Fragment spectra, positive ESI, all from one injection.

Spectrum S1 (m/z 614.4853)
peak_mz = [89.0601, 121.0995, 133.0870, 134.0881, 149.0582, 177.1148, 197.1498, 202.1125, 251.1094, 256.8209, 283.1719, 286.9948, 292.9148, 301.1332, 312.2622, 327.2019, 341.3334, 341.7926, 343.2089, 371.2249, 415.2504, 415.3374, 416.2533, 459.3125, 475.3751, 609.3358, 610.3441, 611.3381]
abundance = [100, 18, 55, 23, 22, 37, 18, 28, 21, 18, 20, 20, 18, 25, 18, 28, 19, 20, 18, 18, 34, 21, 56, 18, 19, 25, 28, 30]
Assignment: Ion formula probably C31H68NO10+. Retention 7.8 min.

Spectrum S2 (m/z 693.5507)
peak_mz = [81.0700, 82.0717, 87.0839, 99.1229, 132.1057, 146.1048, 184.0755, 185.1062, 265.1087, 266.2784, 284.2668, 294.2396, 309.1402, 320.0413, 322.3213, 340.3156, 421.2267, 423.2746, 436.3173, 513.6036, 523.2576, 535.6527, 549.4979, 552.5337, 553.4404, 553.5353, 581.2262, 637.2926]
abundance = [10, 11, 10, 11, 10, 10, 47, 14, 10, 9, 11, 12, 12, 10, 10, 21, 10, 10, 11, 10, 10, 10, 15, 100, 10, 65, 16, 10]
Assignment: Mass differences fit C2H8NO4P to 552.5337. Fragments with one fitting formula: 81.0700 C6H9+. Retention 8.6 min.

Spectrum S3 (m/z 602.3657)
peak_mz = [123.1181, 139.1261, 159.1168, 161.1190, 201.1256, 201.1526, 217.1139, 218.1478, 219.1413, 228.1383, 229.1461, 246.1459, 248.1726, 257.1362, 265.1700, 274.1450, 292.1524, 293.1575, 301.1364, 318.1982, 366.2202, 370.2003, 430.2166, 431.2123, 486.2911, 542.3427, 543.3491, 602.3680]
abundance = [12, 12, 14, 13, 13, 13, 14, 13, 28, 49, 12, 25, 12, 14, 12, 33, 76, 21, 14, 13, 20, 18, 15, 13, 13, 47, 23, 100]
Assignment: Mass differences fit C2H4O2 to 542.3427. Fragments with one fitting formula: 159.1168 C12H15+, 123.1181 C9H15+. Retention 8.9 min.

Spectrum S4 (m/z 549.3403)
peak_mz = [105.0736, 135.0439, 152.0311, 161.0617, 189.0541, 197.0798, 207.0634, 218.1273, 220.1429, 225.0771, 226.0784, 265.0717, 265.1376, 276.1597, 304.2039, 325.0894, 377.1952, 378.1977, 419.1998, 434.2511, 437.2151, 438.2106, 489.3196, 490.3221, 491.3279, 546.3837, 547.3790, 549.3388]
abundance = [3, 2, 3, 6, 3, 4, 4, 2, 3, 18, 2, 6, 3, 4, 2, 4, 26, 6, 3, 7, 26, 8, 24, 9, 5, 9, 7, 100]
ion = ["", "C8H7O2+", "", "", "C11H9O3+", "", "C9H12NaO4+", "", "", "C11H13O5+", "", "C13H13O6+", "", "", "", "C13H18NaO8+", "C19H30NaO6+ loss of C10H20O2", "", "", "", "C21H34NaO8+ loss of C8H16", "", "C27H46NaO6+ loss of C2H4O2", "", "", "", "", "precursor"]
Assignment: Ion formula probably C29H50NaO8+. Confidence 0.51. Retention 8.9 min.

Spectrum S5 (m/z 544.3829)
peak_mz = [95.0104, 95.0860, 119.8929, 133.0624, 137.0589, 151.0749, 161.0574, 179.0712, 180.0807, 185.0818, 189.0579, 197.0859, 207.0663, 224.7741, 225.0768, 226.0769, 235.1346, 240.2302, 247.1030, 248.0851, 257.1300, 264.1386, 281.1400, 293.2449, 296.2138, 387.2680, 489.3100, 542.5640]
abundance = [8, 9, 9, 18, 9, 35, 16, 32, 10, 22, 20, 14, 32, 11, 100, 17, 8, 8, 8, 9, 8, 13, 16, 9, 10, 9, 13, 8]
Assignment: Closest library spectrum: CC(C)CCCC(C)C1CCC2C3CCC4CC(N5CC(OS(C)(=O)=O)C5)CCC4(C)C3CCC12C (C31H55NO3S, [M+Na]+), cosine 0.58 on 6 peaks; too weak to name it. Fragments with one fitting formula: 95.0860 C7H11+. Retention 9.4 min.

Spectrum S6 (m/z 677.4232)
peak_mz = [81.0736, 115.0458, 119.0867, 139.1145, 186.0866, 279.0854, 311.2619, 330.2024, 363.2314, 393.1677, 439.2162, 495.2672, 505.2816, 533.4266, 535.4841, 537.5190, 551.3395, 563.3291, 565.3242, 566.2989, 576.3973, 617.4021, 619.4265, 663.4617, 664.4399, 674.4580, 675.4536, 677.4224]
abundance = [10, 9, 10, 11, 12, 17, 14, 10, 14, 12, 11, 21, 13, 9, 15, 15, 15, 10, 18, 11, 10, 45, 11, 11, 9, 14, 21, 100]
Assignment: Mass differences fit C2H4O2 to 617.4021. Fragments with one fitting formula: 119.0867 C9H11+. Retention 9.5 min.

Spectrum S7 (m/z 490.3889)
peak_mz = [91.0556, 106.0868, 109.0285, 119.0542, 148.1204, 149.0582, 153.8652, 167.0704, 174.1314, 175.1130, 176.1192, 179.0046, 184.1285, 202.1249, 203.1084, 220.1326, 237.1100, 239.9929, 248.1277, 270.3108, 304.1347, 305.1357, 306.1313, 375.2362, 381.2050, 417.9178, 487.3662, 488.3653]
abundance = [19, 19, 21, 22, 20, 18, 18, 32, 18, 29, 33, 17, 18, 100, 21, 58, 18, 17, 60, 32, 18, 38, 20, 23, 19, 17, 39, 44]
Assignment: Ion formula probably C30H52NO4+. Some main peaks are unassigned, so the spectrum may be mixed. Retention 9.9 min.

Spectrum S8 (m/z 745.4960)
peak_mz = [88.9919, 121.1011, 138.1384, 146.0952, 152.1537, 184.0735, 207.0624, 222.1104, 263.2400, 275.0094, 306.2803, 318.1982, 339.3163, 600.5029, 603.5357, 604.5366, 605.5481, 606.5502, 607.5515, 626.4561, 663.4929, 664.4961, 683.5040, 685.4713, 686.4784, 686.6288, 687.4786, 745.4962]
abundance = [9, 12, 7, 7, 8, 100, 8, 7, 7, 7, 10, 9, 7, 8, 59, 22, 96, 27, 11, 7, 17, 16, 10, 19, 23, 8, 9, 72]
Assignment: Mass differences fit C2H4O2 to 685.4713. Fragments with one fitting formula: 121.1011 C9H13+. Retention 10.0 min.

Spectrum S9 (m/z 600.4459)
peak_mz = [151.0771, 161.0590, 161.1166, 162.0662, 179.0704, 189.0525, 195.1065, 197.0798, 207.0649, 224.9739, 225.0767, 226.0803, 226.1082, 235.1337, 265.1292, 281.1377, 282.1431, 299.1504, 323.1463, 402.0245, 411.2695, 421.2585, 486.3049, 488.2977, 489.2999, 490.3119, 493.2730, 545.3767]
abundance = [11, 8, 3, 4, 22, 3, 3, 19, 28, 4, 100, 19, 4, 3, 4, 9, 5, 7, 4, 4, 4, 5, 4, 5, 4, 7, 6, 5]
ion = ["", "C10H9O2+", "", "", "C10H11O3+", "", "", "C10H13O4+", "C11H11O4+", "", "C11H13O5+", "", "", "", "", "C15H21O5+", "", "C15H23O6+", "", "", "", "", "", "", "", "", "", ""]
Assignment: Likely formula C33H58O8 ([M+NH4]+, ion C33H62NO8+). Confidence 0.78. Retention 10.2 min.

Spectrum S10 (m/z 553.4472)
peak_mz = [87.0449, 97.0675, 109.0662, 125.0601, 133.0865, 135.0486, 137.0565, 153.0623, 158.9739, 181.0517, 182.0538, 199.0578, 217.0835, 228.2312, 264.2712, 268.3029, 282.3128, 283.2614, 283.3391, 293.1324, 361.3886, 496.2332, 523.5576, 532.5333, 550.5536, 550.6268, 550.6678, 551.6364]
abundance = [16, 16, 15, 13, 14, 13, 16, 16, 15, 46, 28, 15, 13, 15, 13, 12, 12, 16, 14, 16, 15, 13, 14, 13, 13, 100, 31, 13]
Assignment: Fragments with one fitting formula: 109.0662 C7H9O+, 87.0449 C4H7O2+. Retention 11.7 min.

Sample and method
Study organism: Homo sapiens
MS platform: maXis
Study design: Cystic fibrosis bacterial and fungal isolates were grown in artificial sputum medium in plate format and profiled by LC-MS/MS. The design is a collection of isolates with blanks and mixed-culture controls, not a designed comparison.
Preparation in this study: Isolates cultured in artificial sputum medium in multiwell plates, extracted and analysed by LC-MS/MS on a maXis qTOF.
Medium: artificial sputum medium
Material: culture
Project: CF Strains ASM Media
Keywords: Cystic Fibrosis, isolates, pathogen
